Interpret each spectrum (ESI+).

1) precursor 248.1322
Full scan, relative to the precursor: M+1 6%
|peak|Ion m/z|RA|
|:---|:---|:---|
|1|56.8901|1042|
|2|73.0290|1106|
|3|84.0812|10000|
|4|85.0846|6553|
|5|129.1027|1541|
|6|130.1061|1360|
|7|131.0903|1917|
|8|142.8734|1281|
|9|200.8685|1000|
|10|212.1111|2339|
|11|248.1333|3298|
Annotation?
Ion formula C10H19N2O5+; adduct and structure open. The selected precursor is its M+1 isotope peak. Observed at 1.2 min. Collision energy 35.

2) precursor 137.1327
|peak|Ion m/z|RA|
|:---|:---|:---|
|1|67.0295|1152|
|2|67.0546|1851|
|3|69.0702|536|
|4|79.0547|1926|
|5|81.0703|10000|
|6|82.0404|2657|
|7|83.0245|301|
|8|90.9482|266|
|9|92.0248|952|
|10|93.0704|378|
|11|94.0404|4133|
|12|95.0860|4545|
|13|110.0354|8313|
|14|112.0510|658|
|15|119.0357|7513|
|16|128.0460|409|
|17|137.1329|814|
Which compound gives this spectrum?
Ion formula C10H17+; adduct and structure open. The spectrum may be mixed. Observed at 1.7 min. Collision energy 35.

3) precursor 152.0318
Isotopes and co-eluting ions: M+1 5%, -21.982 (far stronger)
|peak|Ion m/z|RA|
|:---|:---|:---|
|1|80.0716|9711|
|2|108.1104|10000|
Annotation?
Best ion formula, uncertain: C5H7NNaO3+. Another ion of the same compound would help confirm this. Observed at 0.7 min. Collision energy 35.

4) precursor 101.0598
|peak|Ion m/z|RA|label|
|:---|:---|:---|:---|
|1|52.3003|2252||
|2|55.0546|10000|C4H7+ (CH2O2 lost)|
|3|57.0702|2407|C4H9+ (CO2 lost)|
|4|59.0494|6899|C3H7O+ (C2H2O lost)|
|5|62.5380|2079||
|6|63.1039|1995||
|7|63.6359|1859||
|8|69.8745|2463||
Identity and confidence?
C5H9O2+; most likely C5H8O2 as [M+H]+. No structure assigned. The spectrum may be mixed. Observed at 2.3 min. Collision energy 35.
Structure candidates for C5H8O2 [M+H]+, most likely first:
Acetylacetone, CC(=O)CC(C)=O: 0.37
CCC(=O)C(C)=O: 0.17
Allyl acetate, C=CCOC(C)=O: 0.10
none of these: 0.36

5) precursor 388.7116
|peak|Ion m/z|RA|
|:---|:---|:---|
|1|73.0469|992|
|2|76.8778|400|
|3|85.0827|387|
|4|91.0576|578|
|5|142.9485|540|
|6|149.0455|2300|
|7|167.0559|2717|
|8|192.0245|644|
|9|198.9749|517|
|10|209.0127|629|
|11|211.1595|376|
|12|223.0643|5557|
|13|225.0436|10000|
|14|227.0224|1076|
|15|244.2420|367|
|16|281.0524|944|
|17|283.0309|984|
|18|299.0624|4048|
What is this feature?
Likely siloxane background ion. Observed at 0.7 min. Collision energy 35.

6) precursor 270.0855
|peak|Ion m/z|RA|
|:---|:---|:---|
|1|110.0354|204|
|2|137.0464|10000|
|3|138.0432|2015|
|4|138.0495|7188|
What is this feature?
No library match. No confident formula. By mass alone: 137.0464 C5H5N4O+. The spectrum may be mixed. Observed at 4.0 min. Collision energy 35.

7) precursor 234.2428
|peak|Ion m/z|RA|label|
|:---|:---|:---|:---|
|1|57.0337|981|C3H5O+ (C10H27NO lost)|
|2|57.0702|4797|C4H9+ (C9H23NO2 lost)|
|3|59.0495|10000|C3H7O+ (C10H25NO lost)|
|4|60.9104|486||
|5|69.0702|482|C5H9+ (C8H23NO2 lost)|
|6|71.0859|3416|C5H11+ (C8H21NO2 lost)|
|7|73.0288|9751||
|8|85.1016|2334|C6H13+ (C7H19NO2 lost)|
|9|86.9338|420||
|10|87.9857|469||
|11|91.1193|466||
|12|92.9060|401||
|13|115.8603|431||
|14|136.0087|471||
|15|138.8465|469||
|16|149.9700|429||
|17|149.9785|577||
|18|149.9954|597||
|19|150.0050|705||
|20|188.0924|2817||
Best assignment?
C13H32NO2+; most likely C13H28O2 as [M+NH4]+. No structure assigned. The spectrum may be mixed. Observed at 3.7 min. Collision energy 35.

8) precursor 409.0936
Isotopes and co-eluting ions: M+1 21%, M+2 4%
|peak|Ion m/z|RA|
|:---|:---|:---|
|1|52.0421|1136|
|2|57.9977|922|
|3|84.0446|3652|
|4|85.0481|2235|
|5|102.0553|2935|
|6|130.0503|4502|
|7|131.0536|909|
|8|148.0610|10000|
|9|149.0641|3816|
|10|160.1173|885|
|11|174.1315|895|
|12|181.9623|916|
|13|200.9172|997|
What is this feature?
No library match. No confident formula. By mass alone: 148.0610 C5H10NO4+, 130.0503 C5H8NO3+, 102.0553 C4H8NO2+, 84.0446 C4H6NO+. Observed at 0.8 min. Collision energy 35.

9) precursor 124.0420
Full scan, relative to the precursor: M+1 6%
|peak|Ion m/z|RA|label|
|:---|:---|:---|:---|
|1|68.0499|164|C4H6N+ (C2O2 lost)|
|2|78.0343|975|C5H4N+ (CH2O2 lost)|
|3|79.0421|140||
|4|80.0500|3757|C5H6N+ (CO2 lost)|
|5|96.0450|2568|C5H6NO+ (CO lost)|
|6|124.0399|10000|C6H6NO2+ precursor|
Identity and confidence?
C6H6NO2+; most likely C6H5NO2 as [M+H]+. No structure assigned. Observed at 1.4 min. Collision energy 35.
Structure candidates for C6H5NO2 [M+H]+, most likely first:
nicotinic acid, O=C(O)c1cccnc1: 0.49
Isonicotinic acid, O=C(O)c1ccncc1: 0.08
none of these: 0.43

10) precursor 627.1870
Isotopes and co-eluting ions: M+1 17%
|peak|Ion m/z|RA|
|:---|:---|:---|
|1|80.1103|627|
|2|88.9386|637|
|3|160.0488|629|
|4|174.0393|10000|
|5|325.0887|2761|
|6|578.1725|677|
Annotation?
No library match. No confident formula. Observed at 1.2 min. Collision energy 35.

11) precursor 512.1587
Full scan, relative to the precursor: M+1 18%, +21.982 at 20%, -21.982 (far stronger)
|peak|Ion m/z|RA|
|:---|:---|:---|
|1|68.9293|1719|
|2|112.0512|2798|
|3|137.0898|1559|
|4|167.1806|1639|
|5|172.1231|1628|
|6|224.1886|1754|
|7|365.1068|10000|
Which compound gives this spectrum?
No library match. No confident formula. By mass alone: 167.1806 C12H23+, 112.0512 C4H6N3O+. Observed at 0.8 min. Collision energy 35.

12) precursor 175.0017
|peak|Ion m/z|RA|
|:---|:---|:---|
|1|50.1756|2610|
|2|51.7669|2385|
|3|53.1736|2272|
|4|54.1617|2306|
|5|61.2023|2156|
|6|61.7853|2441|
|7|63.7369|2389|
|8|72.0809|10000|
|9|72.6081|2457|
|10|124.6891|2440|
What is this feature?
Ion formula C5H4KN4O+; adduct and structure open. Another ion of the same compound would help confirm this. Some main peaks are unassigned, so the spectrum may be mixed. Observed at 1.7 min. Collision energy 35.

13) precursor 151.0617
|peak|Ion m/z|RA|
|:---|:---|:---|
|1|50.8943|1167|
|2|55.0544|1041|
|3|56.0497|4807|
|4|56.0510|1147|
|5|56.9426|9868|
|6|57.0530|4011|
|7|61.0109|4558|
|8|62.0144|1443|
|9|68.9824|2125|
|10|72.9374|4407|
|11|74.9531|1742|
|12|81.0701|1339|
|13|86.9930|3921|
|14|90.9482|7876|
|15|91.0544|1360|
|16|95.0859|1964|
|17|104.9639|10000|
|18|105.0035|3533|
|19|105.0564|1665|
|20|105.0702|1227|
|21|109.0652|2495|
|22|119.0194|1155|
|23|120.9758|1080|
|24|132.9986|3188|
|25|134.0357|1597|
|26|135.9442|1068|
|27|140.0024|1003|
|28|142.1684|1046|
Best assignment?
Ion formula C5H12NO2S+; adduct and structure open. The selected precursor is its M+1 isotope peak. The spectrum may be mixed. Observed at 1.5 min. Collision energy 35.

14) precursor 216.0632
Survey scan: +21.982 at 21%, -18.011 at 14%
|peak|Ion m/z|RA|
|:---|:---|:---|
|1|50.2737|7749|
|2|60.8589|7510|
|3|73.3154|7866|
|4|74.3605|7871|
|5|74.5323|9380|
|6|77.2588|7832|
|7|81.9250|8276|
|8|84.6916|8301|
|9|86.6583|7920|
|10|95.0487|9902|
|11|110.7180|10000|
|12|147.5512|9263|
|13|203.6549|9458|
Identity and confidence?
Best ion formula, uncertain: C5H15NO6P+. A better scan would help confirm this. Some main peaks are unassigned, so the spectrum may be mixed. Observed at 0.8 min. Collision energy 35.

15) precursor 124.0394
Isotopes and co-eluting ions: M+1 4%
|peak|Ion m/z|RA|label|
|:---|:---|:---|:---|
|1|53.0388|508|C4H5+ (C2HNO2 lost)|
|2|61.0693|377||
|3|78.0341|822|C5H4N+ (CH2O2 lost)|
|4|80.0499|3745|C5H6N+ (CO2 lost)|
|5|81.0702|539||
|6|96.0449|2712|C5H6NO+ (CO lost)|
|7|99.1341|366||
|8|111.1209|383||
|9|120.8703|338||
|10|124.0398|10000|C6H6NO2+ precursor|
Best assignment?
Likely nicotinic acid, O=C(O)c1cccnc1 (C6H5NO2, [M+H]+). Observed at 2.1 min. Collision energy 35.
Structure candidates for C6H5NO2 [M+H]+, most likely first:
nicotinic acid, O=C(O)c1cccnc1: 0.73
Isonicotinic acid, O=C(O)c1ccncc1: 0.07
1,4-dihydrofuro[3,4-b]pyrrol-6-one, O=C1OCc2cc[nH]c21: 0.03
none of these: 0.17

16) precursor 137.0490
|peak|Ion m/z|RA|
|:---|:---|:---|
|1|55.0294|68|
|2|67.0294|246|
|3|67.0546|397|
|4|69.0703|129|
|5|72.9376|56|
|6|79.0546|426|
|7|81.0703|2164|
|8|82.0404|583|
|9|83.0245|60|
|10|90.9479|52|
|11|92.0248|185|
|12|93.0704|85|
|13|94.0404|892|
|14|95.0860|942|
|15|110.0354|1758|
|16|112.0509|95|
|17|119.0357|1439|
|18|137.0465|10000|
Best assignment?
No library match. No confident formula. By mass alone: 79.0546 C6H7+, 67.0546 C5H7+. The spectrum may be mixed. Observed at 1.7 min. Collision energy 35.

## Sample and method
Organism: Vibrio cholerae
Instrument: Thermo Fusion Orbitrap
Sample: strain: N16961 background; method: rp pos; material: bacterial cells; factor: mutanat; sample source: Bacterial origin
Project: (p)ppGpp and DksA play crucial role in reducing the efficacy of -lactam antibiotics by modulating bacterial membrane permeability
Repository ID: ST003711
